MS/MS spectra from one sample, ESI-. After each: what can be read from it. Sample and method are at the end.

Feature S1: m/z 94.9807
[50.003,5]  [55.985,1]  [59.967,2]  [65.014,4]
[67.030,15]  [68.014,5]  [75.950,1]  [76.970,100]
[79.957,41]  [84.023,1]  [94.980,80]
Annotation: Likely inorganic or metal-containing ion. (p = 0.80) The spectrum may be mixed. Retention time: 8 s. Energy setting: 35.

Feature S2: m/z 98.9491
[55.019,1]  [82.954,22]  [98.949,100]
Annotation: Likely inorganic or metal-containing ion. (p = 0.80). Retention time: 47 s. Energy setting: 35.

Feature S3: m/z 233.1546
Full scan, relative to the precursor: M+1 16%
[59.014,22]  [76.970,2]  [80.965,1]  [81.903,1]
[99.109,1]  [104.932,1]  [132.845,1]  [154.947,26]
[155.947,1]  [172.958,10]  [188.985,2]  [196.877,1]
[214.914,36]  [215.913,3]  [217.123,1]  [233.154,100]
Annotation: Likely inorganic or metal-containing ion. A better scan would help confirm this. (p = 0.78). Retention time: 53 s. Energy setting: 35.

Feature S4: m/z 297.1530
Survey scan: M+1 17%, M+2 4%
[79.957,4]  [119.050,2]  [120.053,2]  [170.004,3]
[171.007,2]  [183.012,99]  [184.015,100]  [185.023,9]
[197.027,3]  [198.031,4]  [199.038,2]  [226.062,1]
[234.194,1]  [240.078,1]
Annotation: Ion formula C16H25O3S-; adduct and structure open. Some main peaks are unassigned, so the spectrum may be mixed. Retention time: 56 s. Energy setting: 35.

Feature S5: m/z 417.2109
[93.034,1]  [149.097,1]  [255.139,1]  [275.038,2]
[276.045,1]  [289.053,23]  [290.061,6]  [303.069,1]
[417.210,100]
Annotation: C24H33O4S-; most likely C24H34O4S as [M-H]-. No structure assigned. Class: Benzene and substituted derivatives. (p = 0.81) The spectrum may be mixed. Retention time: 57 s. Energy setting: 35.
Peak formulas, by exact mass: m/z 255.139 C17H19O2-; m/z 275.038 C14H11O4S-; m/z 289.053 C15H13O4S-; m/z 290.061 C15H14O4S-•; m/z 303.069 C16H15O4S-; m/z 417.210 C24H33O4S- precursor

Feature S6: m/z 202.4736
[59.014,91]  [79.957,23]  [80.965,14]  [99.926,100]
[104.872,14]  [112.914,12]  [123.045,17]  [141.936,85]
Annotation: Likely multiply charged ion. This ion alone may not settle the call. (p = 0.90) The spectrum may be mixed. Retention time: 57 s. Energy setting: 35.

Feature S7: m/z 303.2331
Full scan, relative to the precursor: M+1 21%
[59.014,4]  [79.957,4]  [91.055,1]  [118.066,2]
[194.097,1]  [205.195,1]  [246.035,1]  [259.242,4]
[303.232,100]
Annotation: Ion formula C20H31O2-; adduct and structure open. Class: Fatty Acyls. A better scan would help confirm this. (p = 0.98). Retention time: 57 s. Energy setting: 35.
Peak formulas, by exact mass: m/z 59.014 C2H3O2-; m/z 91.055 C7H7-; m/z 205.195 C15H25- loss of C5H6O2; m/z 259.242 C19H31- loss of CO2; m/z 303.232 C20H31O2- precursor

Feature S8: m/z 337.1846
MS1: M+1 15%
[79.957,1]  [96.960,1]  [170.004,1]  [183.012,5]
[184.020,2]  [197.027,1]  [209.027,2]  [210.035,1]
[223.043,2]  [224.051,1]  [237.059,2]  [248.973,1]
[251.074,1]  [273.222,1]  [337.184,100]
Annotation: C19H29O3S-; most likely C19H30O3S as [M-H]-. No structure assigned. (p = 0.89). Retention time: 58 s. Energy setting: 35.
Structure candidates for C19H30O3S [M-H]-, most likely first: CCCCCCCCC1CCC(C)c2cc(S(=O)(=O)O)ccc21 34%; something else 66%
Peak formulas, by exact mass: m/z 170.004 C7H6O3S-•; m/z 183.012 C8H7O3S-; m/z 184.020 C8H8O3S-•; m/z 197.027 C9H9O3S-; m/z 209.027 C10H9O3S-; m/z 210.035 C10H10O3S-•; m/z 223.043 C11H11O3S-; m/z 237.059 C12H13O3S-; m/z 251.074 C13H15O3S- loss of C6H14; m/z 273.222 C19H29O- loss of O2S; m/z 337.184 C19H29O3S- precursor

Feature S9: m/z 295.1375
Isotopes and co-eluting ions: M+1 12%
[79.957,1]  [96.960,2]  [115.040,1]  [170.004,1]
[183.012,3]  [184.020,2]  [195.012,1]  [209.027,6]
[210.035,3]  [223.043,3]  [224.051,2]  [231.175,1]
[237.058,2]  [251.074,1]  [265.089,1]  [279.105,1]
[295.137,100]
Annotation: Tentatively C10-DATS, CCCCC1CCC(CC)c2ccc(S(=O)(=O)O)cc21 or a related isomer (C16H24O3S, [M-H]-). (p = 0.59). Retention time: 60 s. Energy setting: 35.
Peak formulas, by exact mass: m/z 115.040 C5H7O3-; m/z 170.004 C7H6O3S-•; m/z 183.012 C8H7O3S-; m/z 184.020 C8H8O3S-•; m/z 195.012 C9H7O3S-; m/z 209.027 C10H9O3S- loss of C6H14; m/z 210.035 C10H10O3S-•; m/z 223.043 C11H11O3S- loss of C5H12; m/z 224.051 C11H12O3S-•; m/z 231.175 C16H23O- loss of O2S; m/z 237.058 C12H13O3S- loss of C4H10; m/z 251.074 C13H15O3S- loss of C3H8; m/z 265.089 C14H17O3S- loss of C2H6; m/z 279.105 C15H19O3S- loss of CH4; m/z 295.137 C16H23O3S- precursor

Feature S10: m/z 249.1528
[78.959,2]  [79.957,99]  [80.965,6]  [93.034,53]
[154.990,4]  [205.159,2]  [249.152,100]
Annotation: Ranked ion formulas (unconfirmed): C12H25O3S- 0.90. If right, neutral C12H26O3S, [M-H]-. If C12H25O3S-: fragments: 93.034 C6H5O-, 80.965 HO3S-. The spectrum may be mixed. Retention time: 61 s. Energy setting: 35.

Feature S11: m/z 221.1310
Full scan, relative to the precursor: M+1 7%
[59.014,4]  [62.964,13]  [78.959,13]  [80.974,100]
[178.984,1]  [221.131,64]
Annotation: C10H22O3P-; most likely C10H23O3P as [M-H]-. No structure assigned. Class: Organooxygen compounds. (p = 0.82). Retention time: 64 s. Energy setting: 35.
Structure candidates for C10H23O3P [M-H]-, most likely first: decyl dihydrogen phosphite, CCCCCCCCCCOP(O)O 6%; decan-5-yl dihydrogen phosphite, CCCCCC(CCCC)OP(O)O 6%; CCCCCCCCC(C)OP(O)O (in silico) 3%; something else 85%
Peak formulas, by exact mass: m/z 78.959 O3P-; m/z 80.974 H2O3P-; m/z 221.131 C10H22O3P- precursor

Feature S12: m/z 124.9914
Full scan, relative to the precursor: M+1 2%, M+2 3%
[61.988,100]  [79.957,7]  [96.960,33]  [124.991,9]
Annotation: Tentative composition C2H5O4S-. Some main peaks are unassigned, so the spectrum may be mixed. Retention time: 79 s. Energy setting: 35.

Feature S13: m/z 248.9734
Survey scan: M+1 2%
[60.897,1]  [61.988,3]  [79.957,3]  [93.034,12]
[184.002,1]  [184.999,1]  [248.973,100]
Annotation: Ranked ion formulas (unconfirmed): C6H6N2O5PS- 0.11. Retention time: 85 s. Energy setting: 35.

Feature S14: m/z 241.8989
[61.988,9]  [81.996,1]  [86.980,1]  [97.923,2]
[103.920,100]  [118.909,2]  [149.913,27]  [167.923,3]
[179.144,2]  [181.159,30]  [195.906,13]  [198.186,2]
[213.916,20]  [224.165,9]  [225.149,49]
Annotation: Likely inorganic or metal-containing ion. A better scan would help confirm this. (p = 0.78) The spectrum may be mixed. Retention time: 91 s. Energy setting: 35.

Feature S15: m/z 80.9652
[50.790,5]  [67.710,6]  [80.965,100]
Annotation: Ion formula HO3S-; adduct and structure open. May be an in-source fragment. Retention time: 111 s. Energy setting: 35.

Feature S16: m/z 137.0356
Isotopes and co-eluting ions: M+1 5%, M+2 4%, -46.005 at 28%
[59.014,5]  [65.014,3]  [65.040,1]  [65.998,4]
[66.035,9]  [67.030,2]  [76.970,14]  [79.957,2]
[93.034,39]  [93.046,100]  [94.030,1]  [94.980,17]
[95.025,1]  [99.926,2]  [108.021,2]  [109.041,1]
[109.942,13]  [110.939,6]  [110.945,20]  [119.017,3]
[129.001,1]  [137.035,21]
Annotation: Ion formula C6H5N2O2-; adduct and structure open. Retention time: 190 s. Energy setting: 35.

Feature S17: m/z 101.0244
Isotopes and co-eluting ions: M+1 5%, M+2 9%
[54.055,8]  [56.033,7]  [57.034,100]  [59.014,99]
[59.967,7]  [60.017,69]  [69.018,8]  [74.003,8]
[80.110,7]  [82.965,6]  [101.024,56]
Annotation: Ion formula C4H5O3-; adduct and structure open. A better scan would help confirm this. (p = 0.98). Retention time: 243 s. Energy setting: 35.
Peak formulas, by exact mass: m/z 57.034 C3H5O- loss of CO2; m/z 59.014 C2H3O2- loss of C2H2O; m/z 101.024 C4H5O3- precursor

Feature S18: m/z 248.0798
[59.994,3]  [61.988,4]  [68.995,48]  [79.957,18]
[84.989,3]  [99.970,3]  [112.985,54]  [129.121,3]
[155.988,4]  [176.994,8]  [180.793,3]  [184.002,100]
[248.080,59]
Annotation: Likely multiply charged ion. This ion alone may not settle the call. (p = 0.90). Retention time: 280 s. Energy setting: 35.

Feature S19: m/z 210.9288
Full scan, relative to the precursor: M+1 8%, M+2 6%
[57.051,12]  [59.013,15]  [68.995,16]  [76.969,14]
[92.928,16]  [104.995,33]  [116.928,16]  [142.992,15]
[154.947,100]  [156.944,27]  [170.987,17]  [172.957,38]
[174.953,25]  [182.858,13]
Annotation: Likely inorganic or metal-containing ion. (p = 0.65). Retention time: 345 s. Energy setting: 35.

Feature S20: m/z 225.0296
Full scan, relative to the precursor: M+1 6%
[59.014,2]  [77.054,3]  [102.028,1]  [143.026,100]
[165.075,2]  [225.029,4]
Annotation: Ranked ion formulas (unconfirmed): C9H9ClF3O- 0.76. If right, neutral C9H10ClF3O, [M-H]-. Retention time: 379 s. Energy setting: 35.

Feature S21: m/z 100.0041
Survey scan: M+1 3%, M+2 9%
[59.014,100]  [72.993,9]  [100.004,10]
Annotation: C3H2NO3-; most likely C3H3NO3 as [M-H]-. No structure assigned. Some main peaks are unassigned, so the spectrum may be mixed. Retention time: 403 s. Energy setting: 35.

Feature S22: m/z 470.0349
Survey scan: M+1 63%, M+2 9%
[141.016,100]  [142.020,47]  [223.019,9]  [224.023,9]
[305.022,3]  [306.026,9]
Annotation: Reads as magnesium adduct ion (MgC18H15O12Na-). (p = 0.59). Retention time: 430 s. Energy setting: 35.

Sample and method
Source: Homo sapiens
MS platform: Thermo Orbitrap Fusion Lumos Tribrid
Method: HILIC negative mode
Clinical group: leukemia
Material: pre-infusion CD19 CAR-T cells
Run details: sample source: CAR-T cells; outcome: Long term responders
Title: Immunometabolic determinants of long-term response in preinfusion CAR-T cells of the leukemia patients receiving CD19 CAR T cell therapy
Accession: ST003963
